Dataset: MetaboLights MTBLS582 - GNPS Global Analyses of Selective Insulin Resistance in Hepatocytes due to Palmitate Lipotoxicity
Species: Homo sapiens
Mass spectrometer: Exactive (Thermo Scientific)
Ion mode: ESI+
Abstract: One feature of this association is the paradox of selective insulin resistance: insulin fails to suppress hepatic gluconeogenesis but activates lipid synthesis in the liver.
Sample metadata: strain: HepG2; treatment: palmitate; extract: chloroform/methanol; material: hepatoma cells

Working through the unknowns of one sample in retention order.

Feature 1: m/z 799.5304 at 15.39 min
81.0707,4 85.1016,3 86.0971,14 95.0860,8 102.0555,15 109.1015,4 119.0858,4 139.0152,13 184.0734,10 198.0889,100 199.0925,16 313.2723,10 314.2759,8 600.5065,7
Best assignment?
By mass alone: 102.0555 C4H8NO2+, 95.0860 C7H11+, 86.0971 C5H12N+.

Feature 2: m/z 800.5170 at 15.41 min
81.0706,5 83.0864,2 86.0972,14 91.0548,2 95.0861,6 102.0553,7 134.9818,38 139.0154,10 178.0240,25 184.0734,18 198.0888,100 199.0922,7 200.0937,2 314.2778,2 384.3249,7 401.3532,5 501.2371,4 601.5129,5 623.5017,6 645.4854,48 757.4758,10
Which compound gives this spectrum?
By mass alone: 102.0553 C4H8NO2+, 95.0861 C7H11+, 86.0972 C5H12N+.

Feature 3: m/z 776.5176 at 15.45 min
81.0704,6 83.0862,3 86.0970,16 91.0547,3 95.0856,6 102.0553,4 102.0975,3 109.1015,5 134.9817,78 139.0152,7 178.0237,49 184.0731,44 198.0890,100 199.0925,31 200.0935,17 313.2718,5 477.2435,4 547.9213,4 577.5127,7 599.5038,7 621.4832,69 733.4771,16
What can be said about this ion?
By mass alone: 109.1015 C8H13+, 95.0856 C7H11+, 86.0970 C5H12N+, 81.0704 C6H9+.

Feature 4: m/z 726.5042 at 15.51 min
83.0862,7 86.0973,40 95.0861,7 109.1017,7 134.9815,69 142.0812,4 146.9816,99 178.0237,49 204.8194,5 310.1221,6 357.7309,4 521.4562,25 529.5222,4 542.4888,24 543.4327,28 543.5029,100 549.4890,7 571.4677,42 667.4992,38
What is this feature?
Probably PC 30:1, C38H74NO8P, as [M+Na]+. This scan alone may not settle the call. Estimated probability 0.71.

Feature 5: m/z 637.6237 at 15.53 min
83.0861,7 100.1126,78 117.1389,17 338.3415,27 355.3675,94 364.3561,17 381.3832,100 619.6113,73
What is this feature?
By mass alone: 117.1389 C6H17N2+, 100.1126 C6H14N+, 83.0861 C6H11+.

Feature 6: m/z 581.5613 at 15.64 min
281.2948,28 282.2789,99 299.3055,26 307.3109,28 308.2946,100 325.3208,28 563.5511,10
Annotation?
C36H73N2O3+; most likely C36H72N2O3 as [M+H]+. No structure assigned.

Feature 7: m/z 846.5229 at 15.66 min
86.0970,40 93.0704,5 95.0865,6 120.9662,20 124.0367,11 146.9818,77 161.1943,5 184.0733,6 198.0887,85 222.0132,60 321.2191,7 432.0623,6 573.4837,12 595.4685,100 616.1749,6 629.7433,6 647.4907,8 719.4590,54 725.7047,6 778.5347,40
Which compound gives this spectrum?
Ion formula probably C45H78NNaO10P+. This ion alone may not settle the call.

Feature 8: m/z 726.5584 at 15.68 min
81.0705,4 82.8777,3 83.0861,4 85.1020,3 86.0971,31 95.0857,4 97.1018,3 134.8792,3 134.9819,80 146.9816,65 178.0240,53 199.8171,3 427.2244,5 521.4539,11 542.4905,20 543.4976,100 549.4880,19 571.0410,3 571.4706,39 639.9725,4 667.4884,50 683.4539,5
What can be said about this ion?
Losses from the precursor: C3H9N to 667.4884. By mass alone: 86.0971 C5H12N+.
